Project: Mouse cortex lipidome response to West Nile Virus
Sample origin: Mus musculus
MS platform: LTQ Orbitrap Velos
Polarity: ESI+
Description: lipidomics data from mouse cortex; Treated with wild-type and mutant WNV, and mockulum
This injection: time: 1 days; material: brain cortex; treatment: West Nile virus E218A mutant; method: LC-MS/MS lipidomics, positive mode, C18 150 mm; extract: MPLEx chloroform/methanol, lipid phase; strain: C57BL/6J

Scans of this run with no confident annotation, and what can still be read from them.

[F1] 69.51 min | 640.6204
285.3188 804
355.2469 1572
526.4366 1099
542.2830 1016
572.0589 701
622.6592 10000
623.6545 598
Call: Best ion formula, uncertain: C40H82NO4+. This scan alone may not settle the call. Some main peaks are unassigned, so the spectrum may be mixed.

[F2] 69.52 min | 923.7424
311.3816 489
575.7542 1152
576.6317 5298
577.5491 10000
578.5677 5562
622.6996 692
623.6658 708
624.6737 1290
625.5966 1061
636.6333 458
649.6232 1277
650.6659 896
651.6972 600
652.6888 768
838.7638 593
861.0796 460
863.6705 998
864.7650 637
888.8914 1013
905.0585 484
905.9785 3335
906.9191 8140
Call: Best ion formula, uncertain: C57H104KO6+. This scan alone may not settle the call.

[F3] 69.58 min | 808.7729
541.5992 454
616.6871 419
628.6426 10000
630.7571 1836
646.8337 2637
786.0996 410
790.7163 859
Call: Best ion formula, uncertain: C51H102NO5+. This scan alone may not settle the call.

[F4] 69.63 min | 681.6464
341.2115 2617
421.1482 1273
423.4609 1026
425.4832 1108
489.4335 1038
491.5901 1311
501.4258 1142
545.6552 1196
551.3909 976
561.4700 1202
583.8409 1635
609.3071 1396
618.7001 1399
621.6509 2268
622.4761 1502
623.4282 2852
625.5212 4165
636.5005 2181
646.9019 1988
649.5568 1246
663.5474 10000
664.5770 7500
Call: Best ion formula, uncertain: C42H85N2O4+. This scan alone may not settle the call.

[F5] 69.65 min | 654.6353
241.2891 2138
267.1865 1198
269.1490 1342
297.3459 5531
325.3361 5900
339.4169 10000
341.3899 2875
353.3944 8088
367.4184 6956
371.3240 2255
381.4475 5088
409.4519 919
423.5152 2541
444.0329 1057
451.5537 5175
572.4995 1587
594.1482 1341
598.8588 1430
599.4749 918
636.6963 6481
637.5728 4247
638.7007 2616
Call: Best ion formula, uncertain: C41H84NO4+. This scan alone may not settle the call.

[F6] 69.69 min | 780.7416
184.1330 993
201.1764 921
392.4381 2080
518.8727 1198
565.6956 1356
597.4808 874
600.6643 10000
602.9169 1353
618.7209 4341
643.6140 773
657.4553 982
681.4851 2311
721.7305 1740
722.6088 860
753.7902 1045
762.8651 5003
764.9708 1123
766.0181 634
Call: Best ion formula, uncertain: C49H98NO5+.

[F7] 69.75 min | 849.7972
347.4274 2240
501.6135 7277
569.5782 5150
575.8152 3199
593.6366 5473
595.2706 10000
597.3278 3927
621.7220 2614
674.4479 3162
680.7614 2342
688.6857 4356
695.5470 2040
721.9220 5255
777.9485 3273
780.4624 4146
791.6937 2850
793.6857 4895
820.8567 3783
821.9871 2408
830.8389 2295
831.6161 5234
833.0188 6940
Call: Best ion formula, uncertain: C53H105N2O5+. This scan alone may not settle the call.

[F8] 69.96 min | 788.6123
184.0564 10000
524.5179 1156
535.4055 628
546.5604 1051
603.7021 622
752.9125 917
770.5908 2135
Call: Best ion formula, uncertain: C44H87NO8P+. This scan alone may not settle the call.

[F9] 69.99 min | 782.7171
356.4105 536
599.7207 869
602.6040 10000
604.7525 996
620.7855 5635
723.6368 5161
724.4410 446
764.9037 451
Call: The ion is C48H96NO6+. This scan alone may not settle the call.

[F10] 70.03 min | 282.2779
95.0855 1136 [C7H11+]
97.0647 457 [C6H9O+]
97.1011 1636 [C7H13+]
100.0756 706 [C5H10NO+]
109.1011 996 [C8H13+]
111.0803 607 [C7H11O+]
111.1168 1228 [C8H15+]
114.0912 1244 [C6H12NO+]
121.1011 905 [C9H13+]
123.1166 516 [C9H15+]
125.0959 584 [C8H13O+]
128.1068 973 [C7H14NO+]
135.1167 1356 [C10H15+]
139.1115 505 [C9H15O+]
142.1224 682 [C8H16NO+]
149.1323 1159 [C11H17+]
156.1381 568 [C9H18NO+]
163.1479 801
177.1635 551
247.2416 3840 [C18H31+ loss of H2O + NH3]
265.2522 3286 [C18H33O+ loss of NH3]
282.2788 10000 [C18H36NO+ precursor]
Call: Tentatively the lipid FA 18:1 amide (C18H35NO, [M+H]+).

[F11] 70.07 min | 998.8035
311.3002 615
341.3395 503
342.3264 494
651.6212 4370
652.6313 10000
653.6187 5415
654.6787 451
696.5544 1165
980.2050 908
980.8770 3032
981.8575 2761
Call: The ion is C65H106NO6+. The selected precursor is its M+2 isotope peak.

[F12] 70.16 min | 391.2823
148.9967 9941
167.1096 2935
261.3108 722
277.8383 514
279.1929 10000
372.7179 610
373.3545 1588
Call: Best ion formula, uncertain: C24H39O4+. Some main peaks are unassigned, so the spectrum may be mixed.

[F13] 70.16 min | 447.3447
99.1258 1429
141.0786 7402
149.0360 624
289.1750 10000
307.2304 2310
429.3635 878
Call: Best ion formula, uncertain: C28H47O4+. Some main peaks are unassigned, so the spectrum may be mixed.

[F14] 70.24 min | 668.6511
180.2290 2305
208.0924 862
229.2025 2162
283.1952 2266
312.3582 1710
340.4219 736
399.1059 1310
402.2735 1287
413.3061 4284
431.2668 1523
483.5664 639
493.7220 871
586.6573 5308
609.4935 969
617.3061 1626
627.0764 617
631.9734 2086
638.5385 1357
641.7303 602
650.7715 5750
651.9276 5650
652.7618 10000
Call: Best ion formula, uncertain: C42H86NO4+. This scan alone may not settle the call.

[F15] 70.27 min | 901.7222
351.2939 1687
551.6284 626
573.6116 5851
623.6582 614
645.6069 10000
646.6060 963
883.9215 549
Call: Best ion formula, uncertain: C57H98NaO6+. This scan alone may not settle the call.

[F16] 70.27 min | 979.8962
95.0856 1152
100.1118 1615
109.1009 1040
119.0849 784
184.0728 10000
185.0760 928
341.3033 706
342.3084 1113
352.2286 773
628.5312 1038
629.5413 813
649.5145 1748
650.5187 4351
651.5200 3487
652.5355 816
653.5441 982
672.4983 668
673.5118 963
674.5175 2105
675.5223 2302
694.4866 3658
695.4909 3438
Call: Small ions: 119.0849 C9H11+, 109.1009 C8H13+, 100.1118 C6H14N+, 95.0856 C7H11+.

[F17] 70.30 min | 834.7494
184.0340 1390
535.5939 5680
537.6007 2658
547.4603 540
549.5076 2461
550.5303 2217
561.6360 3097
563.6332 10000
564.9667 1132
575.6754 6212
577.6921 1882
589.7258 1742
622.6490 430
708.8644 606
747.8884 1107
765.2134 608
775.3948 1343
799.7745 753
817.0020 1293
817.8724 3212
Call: Best ion formula, uncertain: C52H100NO6+.

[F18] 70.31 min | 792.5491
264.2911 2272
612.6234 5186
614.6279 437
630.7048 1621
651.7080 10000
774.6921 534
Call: The ion is C45H79NO8P+. This scan alone may not settle the call. Some main peaks are unassigned, so the spectrum may be mixed.

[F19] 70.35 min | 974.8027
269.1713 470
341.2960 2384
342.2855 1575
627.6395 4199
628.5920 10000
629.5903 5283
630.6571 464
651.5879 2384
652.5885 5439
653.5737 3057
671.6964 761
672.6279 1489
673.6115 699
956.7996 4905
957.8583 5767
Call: Best ion formula, uncertain: C63H106NO6+. The selected precursor is its M+2 isotope peak.

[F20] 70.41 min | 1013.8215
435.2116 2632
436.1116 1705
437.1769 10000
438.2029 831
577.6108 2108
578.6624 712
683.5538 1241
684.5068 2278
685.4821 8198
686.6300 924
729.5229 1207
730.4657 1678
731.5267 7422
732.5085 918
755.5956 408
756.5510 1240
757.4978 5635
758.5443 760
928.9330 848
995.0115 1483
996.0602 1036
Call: Best ion formula, uncertain: C65H109N2O6+. This ion alone may not settle the call.

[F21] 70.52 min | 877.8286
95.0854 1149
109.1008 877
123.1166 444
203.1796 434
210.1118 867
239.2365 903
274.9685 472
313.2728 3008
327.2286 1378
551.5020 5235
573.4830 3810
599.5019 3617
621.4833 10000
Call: Best ion formula, uncertain: C55H109N2O5+. This ion alone may not settle the call.

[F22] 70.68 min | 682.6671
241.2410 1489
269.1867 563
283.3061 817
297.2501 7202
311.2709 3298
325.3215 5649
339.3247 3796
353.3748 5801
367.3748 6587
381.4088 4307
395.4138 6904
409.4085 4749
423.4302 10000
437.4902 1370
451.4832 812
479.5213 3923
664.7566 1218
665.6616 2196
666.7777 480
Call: Best ion formula, uncertain: C43H88NO4+.
